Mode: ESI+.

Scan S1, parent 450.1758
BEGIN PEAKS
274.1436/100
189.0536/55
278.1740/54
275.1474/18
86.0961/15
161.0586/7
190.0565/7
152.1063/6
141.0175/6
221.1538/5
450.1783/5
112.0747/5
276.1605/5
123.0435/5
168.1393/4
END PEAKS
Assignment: C22H28NO9+; most likely C22H27NO9 as [M+H]+. No structure assigned. This scan alone may not settle the call. Confidence 0.88. Elutes at 232 s.
Ranked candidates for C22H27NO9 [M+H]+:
- 0.16 O=C(O)C1OC(Oc2cc(C=CC=CC(=O)N3CCCCC3)ccc2O)C(O)C(O)C1O
- 0.06 O=C(O)C1OC(Oc2ccc(C=CC=CC(=O)N3CCCCC3)cc2O)C(O)C(O)C1O (in silico)
- 0.78 something else
Assigned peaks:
- 450.1783 C22H28NO9+ (precursor)
- 278.1740 C16H24NO3+
- 274.1436 C16H20NO3+
- 189.0536 C11H9O3+
- 161.0586 C10H9O2+
- 152.1063 C9H14NO+
- 141.0175 C6H5O4+
- 123.0435 C7H7O2+
- 112.0747 C6H10NO+
- 86.0961 C5H12N+

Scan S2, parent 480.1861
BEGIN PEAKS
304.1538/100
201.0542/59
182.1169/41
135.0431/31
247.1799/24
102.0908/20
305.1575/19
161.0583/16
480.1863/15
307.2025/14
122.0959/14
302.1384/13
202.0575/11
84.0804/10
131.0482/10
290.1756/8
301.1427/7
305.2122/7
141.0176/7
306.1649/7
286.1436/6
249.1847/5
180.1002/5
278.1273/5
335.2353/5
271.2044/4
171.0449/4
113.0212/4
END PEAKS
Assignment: Mass differences fit C6H8O6 to 304.1538. By mass alone: 122.0959 C8H12N+, 84.0804 C5H10N+. No formula scored well. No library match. Elutes at 232 s.

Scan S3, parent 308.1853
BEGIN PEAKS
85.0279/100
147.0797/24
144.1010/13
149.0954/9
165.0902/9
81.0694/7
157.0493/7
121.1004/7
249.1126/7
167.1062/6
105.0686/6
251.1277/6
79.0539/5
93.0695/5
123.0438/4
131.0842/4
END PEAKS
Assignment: A weak lead: CAR 10:4, C17H25NO4, [M+H]+. Confidence 0.52. Elutes at 233 s.
Assigned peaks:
- 251.1277 C14H19O4+ (C3H7N lost)
- 167.1062 C10H15O2+
- 165.0902 C10H13O2+
- 157.0493 C7H9O4+
- 149.0954 C10H13O+
- 147.0797 C10H11O+
- 144.1010 C7H14NO2+
- 131.0842 C10H11+
- 123.0438 C7H7O2+
- 121.1004 C9H13+
- 105.0686 C8H9+
- 93.0695 C7H9+
- 85.0279 C4H5O2+
- 81.0694 C6H9+
- 79.0539 C6H7+

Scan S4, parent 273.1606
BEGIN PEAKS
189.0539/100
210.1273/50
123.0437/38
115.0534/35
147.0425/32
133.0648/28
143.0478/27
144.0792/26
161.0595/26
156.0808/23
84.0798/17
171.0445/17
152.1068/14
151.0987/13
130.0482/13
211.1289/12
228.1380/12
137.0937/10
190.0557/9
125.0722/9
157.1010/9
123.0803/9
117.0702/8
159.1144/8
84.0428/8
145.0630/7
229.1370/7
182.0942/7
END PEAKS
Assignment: Ion formula probably C16H21N2O2+. This scan alone may not settle the call. Confidence 0.66. Elutes at 233 s.
Assigned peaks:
- 228.1380 C15H18NO+ (CH3NO lost)
- 210.1273 C15H16N+ (CH5NO2 lost)
- 182.0942 C13H12N+ (C3H9NO2 lost)
- 161.0595 C10H9O2+
- 157.1010 C12H13+
- 156.0808 C11H10N+
- 152.1068 C9H14NO+
- 151.0987 C9H13NO+•
- 147.0425 C9H7O2+
- 145.0630 C10H9O+
- 144.0792 C10H10N+
- 143.0478 C10H7O+
- 133.0648 C9H9O+
- 123.0803 C8H11O+
- 123.0437 C7H7O2+
- 117.0702 C9H9+
- 115.0534 C9H7+
- 84.0798 C5H10N+

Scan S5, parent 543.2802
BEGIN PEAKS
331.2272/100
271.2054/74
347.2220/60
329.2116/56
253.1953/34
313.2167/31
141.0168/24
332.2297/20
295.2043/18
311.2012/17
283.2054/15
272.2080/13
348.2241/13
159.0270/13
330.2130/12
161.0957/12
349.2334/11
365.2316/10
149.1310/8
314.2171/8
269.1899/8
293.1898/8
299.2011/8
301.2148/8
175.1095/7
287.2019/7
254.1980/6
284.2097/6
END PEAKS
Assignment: C27H43O11+; most likely C27H42O11 as [M+H]+. No structure assigned. Elutes at 236 s.

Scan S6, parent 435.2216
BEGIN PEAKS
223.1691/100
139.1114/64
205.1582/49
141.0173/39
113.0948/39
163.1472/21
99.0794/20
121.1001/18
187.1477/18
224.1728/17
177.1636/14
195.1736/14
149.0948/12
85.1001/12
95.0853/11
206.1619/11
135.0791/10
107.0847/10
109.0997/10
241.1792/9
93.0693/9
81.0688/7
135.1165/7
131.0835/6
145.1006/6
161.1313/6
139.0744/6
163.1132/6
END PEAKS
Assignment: C20H35O10+; most likely C20H34O10 as [M+H]+. No structure assigned. Confidence 0.90. Elutes at 239 s.
Assigned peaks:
- 241.1792 C14H25O3+
- 223.1691 C14H23O2+
- 205.1582 C14H21O+
- 195.1736 C13H23O+
- 187.1477 C14H19+
- 177.1636 C13H21+
- 163.1472 C12H19+
- 161.1313 C12H17+
- 149.0948 C10H13O+
- 145.1006 C11H13+
- 141.0173 C6H5O4+
- 139.1114 C9H15O+
- 139.0744 C8H11O2+
- 135.1165 C10H15+
- 135.0791 C9H11O+
- 121.1001 C9H13+
- 113.0948 C7H13O+
- 109.0997 C8H13+
- 107.0847 C8H11+
- 99.0794 C6H11O+
- 95.0853 C7H11+
- 93.0693 C7H9+
- 85.1001 C6H13+
- 81.0688 C6H9+

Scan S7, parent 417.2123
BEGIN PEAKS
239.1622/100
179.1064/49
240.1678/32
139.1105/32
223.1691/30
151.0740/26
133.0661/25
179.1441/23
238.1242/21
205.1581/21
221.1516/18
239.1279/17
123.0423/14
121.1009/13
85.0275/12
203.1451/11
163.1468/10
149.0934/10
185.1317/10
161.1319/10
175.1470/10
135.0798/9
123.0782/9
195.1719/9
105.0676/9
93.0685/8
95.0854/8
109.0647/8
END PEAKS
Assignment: C20H33O9+; most likely C20H32O9 as [M+H]+. No structure assigned. Confidence 0.76. Elutes at 242 s.
Assigned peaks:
- 239.1622 C14H23O3+
- 239.1279 C13H19O4+
- 223.1691 C14H23O2+
- 221.1516 C14H21O2+
- 205.1581 C14H21O+
- 195.1719 C13H23O+
- 185.1317 C14H17+
- 179.1064 C11H15O2+
- 175.1470 C13H19+
- 163.1468 C12H19+
- 161.1319 C12H17+
- 151.0740 C9H11O2+
- 139.1105 C9H15O+
- 135.0798 C9H11O+
- 123.0423 C7H7O2+
- 121.1009 C9H13+
- 109.0647 C7H9O+
- 95.0854 C7H11+
- 93.0685 C7H9+
- 85.0275 C4H5O2+

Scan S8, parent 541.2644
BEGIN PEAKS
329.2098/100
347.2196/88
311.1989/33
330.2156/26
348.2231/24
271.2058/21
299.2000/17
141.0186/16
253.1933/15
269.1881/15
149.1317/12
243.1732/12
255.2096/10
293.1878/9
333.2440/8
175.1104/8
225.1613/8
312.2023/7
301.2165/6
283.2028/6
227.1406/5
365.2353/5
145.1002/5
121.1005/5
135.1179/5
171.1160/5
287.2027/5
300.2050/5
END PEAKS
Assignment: [M+H]+ of C27H40O11; a weak lead is CC12CCC(OC3OC(C(=O)O)C(O)C(O)C3O)CC1CCC1C2C(=O)CC2(C)C1CCC2(O)C(=O)CO or something close to it. Confidence 0.51. Elutes at 244 s.
Ranked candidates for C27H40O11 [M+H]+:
- 0.33 CC12CCC(OC3OC(C(=O)O)C(O)C(O)C3O)CC1CCC1C2C(=O)CC2(C)C1CCC2(O)C(=O)CO
- 0.23 CC12CCC(O)CC1CCC1C2C(=O)CC2(C)C1CCC2(O)C(=O)COC1OC(C(=O)O)C(O)C(O)C1O
- 0.44 something else
Assigned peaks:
- 347.2196 C21H31O4+
- 329.2098 C21H29O3+
- 311.1989 C21H27O2+
- 299.2000 C20H27O2+
- 293.1878 C21H25O+
- 283.2028 C20H27O+
- 271.2058 C19H27O+
- 269.1881 C19H25O+
- 255.2096 C19H27+
- 253.1933 C19H25+
- 243.1732 C17H23O+
- 227.1406 C16H19O+
- 225.1613 C17H21+
- 175.1104 C12H15O+
- 171.1160 C13H15+
- 149.1317 C11H17+
- 145.1002 C11H13+
- 121.1005 C9H13+

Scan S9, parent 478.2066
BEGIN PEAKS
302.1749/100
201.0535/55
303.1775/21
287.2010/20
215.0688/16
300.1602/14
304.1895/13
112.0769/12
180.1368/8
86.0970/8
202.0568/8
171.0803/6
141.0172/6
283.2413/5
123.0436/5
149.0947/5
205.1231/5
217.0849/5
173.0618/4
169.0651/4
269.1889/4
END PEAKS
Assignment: C24H32NO9+; most likely C24H31NO9 as [M+H]+. No structure assigned. This scan alone may not settle the call. Confidence 0.83. Elutes at 251 s.
Assigned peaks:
- 304.1895 C18H26NO3+
- 302.1749 C18H24NO3+
- 283.2413 C21H31+
- 269.1889 C19H25O+
- 217.0849 C13H13O3+
- 215.0688 C13H11O3+
- 201.0535 C12H9O3+
- 180.1368 C11H18NO+
- 171.0803 C12H11O+
- 149.0947 C10H13O+
- 141.0172 C6H5O4+
- 123.0436 C7H7O2+
- 86.0970 C5H12N+

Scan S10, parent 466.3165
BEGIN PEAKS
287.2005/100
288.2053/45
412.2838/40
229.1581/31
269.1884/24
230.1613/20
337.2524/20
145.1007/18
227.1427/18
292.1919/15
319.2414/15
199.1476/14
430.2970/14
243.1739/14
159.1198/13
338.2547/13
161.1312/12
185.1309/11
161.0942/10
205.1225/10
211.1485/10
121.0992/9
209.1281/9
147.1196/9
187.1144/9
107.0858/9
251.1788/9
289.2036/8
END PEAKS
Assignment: [M+H]+ of C26H43NO6; a weak lead is glycocholic acid, CC(CCC(=O)NCC(=O)O)C1CCC2C3C(O)CC4CC(O)CCC4(C)C3CC(O)C12C or something close to it. Confidence 0.61. Elutes at 253 s.
Ranked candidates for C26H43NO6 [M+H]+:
- 0.09 glycocholic acid, CC(CCC(=O)NCC(=O)O)C1CCC2C3C(O)CC4CC(O)CCC4(C)C3CC(O)C12C
- 0.04 CC(CCC(=O)NCC(=O)O)C1CCC2C3(O)CCC4CC(O)CCC4(C)C3CC(O)C12C
- 0.87 something else
Assigned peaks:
- 412.2838 C26H38NO3+ (3 H2O lost)
- 337.2524 C24H33O+
- 319.2414 C24H31+
- 287.2005 C19H27O2+
- 251.1788 C19H23+
- 243.1739 C17H23O+
- 229.1581 C16H21O+
- 227.1427 C16H19O+
- 205.1225 C13H17O2+
- 199.1476 C15H19+
- 185.1309 C14H17+
- 161.1312 C12H17+
- 161.0942 C11H13O+
- 145.1007 C11H13+
- 107.0858 C8H11+

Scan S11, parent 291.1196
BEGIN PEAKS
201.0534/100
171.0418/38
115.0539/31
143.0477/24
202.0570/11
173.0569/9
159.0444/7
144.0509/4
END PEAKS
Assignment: By mass alone: 115.0539 C9H7+. No formula scored well. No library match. Elutes at 253 s.

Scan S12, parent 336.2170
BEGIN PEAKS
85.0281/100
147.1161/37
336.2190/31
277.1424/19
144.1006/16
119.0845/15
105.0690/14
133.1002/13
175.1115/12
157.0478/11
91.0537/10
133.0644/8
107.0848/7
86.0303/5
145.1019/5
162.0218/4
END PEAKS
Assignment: A weak lead: CAR 12:4, C19H29NO4, [M+H]+. Confidence 0.63. Elutes at 254 s.
Assigned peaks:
- 336.2190 C19H30NO4+ (precursor)
- 277.1424 C16H21O4+ (C3H9N lost)
- 175.1115 C12H15O+
- 157.0478 C7H9O4+
- 147.1161 C11H15+
- 144.1006 C7H14NO2+
- 133.1002 C10H13+
- 133.0644 C9H9O+
- 119.0845 C9H11+
- 107.0848 C8H11+
- 105.0690 C8H9+
- 91.0537 C7H7+
- 85.0281 C4H5O2+

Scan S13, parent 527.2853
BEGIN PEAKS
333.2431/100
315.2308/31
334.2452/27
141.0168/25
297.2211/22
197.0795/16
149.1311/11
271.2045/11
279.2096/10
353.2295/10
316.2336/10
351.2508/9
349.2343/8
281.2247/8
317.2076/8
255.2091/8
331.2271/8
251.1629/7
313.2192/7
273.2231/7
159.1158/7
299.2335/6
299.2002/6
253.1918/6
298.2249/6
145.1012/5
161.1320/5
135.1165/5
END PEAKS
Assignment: C27H43O10+; most likely C27H42O10 as [M+H]+. No structure assigned. Confidence 0.87. Elutes at 254 s.
Ranked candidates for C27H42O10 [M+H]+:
- 0.20 CC12CC(=O)C3C(CCC4CC(OC5OC(C(=O)O)C(O)C(O)C5O)CCC43C)C1CCC2C(O)CO
- 0.04 CC12CCC(O)CC1CCC1C2CCC2(C)C1CCC2(O)C(=O)COC1OC(C(=O)O)C(O)C(O)C1O
- 0.76 something else
Assigned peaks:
- 353.2295 C20H33O5+
- 351.2508 C21H35O4+
- 349.2343 C21H33O4+
- 317.2076 C20H29O3+
- 315.2308 C21H31O2+
- 299.2335 C21H31O+
- 299.2002 C20H27O2+
- 297.2211 C21H29O+
- 281.2247 C21H29+
- 279.2096 C21H27+
- 271.2045 C19H27O+
- 255.2091 C19H27+
- 251.1629 C15H23O3+
- 197.0795 C10H13O4+
- 161.1320 C12H17+
- 159.1158 C12H15+
- 149.1311 C11H17+
- 145.1012 C11H13+
- 141.0168 C6H5O4+
- 135.1165 C10H15+

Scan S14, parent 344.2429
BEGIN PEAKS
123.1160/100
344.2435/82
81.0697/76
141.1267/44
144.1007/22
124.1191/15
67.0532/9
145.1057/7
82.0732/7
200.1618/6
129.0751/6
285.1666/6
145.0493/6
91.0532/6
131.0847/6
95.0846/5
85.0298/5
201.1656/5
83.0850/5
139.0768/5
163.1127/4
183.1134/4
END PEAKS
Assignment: C18H34NO5+; most likely C18H33NO5 as [M+H]+. No structure assigned. Confidence 0.84. Elutes at 255 s.
Assigned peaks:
- 344.2435 C18H34NO5+ (precursor)
- 285.1666 C15H25O5+ (C3H9N lost)
- 145.0493 C6H9O4+
- 144.1007 C7H14NO2+
- 141.1267 C9H17O+
- 131.0847 C10H11+
- 123.1160 C9H15+
- 95.0846 C7H11+
- 91.0532 C7H7+
- 83.0850 C6H11+
- 81.0697 C6H9+
- 67.0532 C5H7+

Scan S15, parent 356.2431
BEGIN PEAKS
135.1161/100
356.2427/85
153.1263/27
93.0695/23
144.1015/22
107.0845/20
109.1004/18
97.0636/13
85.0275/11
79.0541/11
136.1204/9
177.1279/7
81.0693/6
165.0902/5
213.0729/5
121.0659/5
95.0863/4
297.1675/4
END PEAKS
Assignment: C19H34NO5+; most likely C19H33NO5 as [M+H]+. No structure assigned. Confidence 0.71. Elutes at 256 s.
Assigned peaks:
- 356.2427 C19H34NO5+ (precursor)
- 297.1675 C16H25O5+ (C3H9N lost)
- 165.0902 C10H13O2+
- 153.1263 C10H17O+
- 144.1015 C7H14NO2+
- 135.1161 C10H15+
- 109.1004 C8H13+
- 107.0845 C8H11+
- 97.0636 C6H9O+
- 93.0695 C7H9+
- 85.0275 C4H5O2+
- 81.0693 C6H9+
- 79.0541 C6H7+

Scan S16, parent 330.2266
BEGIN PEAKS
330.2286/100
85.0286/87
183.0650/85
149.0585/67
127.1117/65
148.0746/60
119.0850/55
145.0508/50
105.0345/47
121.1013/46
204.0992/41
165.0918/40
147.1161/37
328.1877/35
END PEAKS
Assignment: Composition C17H32NO5+; not identified further. This scan alone may not settle the call. Confidence 0.97. Elutes at 258 s.
Assigned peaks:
- 330.2286 C17H32NO5+ (precursor)
- 149.0585 C9H9O2+
- 148.0746 C9H10NO+
- 147.1161 C11H15+
- 145.0508 C9H7NO+•
- 127.1117 C8H15O+
- 121.1013 C9H13+
- 119.0850 C9H11+
- 85.0286 C4H5O2+

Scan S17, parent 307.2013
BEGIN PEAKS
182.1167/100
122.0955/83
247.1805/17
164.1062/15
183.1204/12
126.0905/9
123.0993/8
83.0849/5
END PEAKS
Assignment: Ion formula probably C17H27N2O3+. Confidence 0.51. Elutes at 259 s.
Assigned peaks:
- 247.1805 C15H23N2O+ (C2H4O2 lost)
- 182.1167 C10H16NO2+
- 164.1062 C10H14NO+
- 126.0905 C7H12NO+
- 122.0955 C8H12N+
- 83.0849 C6H11+

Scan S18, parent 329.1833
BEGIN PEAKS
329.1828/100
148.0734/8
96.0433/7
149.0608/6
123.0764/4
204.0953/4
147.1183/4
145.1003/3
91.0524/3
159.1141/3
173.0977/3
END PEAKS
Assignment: Ion formula probably C17H26N2NaO3+. Confidence 0.72. Elutes at 259 s.
Ranked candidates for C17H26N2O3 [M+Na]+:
- 0.11 8-[[4-(dimethylamino)benzoyl]amino]octanoic acid, CN(C)c1ccc(C(=O)NCCCCCCCC(=O)O)cc1
- 0.03 methyl 7-[[4-(dimethylamino)benzoyl]amino]heptanoate, COC(=O)CCCCCCNC(=O)c1ccc(N(C)C)cc1
- 0.86 something else
Assigned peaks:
- 329.1828 C17H26N2NaO3+ (precursor)
- 148.0734 C7H11NNaO+
- 145.1003 C11H13+
- 96.0433 C5H6NO+

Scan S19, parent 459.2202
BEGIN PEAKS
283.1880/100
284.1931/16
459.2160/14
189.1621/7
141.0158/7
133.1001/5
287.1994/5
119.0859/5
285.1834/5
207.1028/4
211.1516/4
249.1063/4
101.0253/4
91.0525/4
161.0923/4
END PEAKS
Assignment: C20H36NaO10+; most likely C20H36O10 as [M+Na]+. No structure assigned. Confidence 0.79. Elutes at 266 s.
Assigned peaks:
- 459.2160 C20H36NaO10+ (precursor)
- 287.1994 C19H27O2+
- 285.1834 C19H25O2+
- 189.1621 C14H21+
- 161.0923 C9H14NaO+
- 141.0158 C4H6NaO4+
- 133.1001 C10H13+

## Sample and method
Organism: Homo sapiens
Acquired on: maXis
Material: urine
Treatment: flash freeze
Study: Urine Storage Study 5.16.22
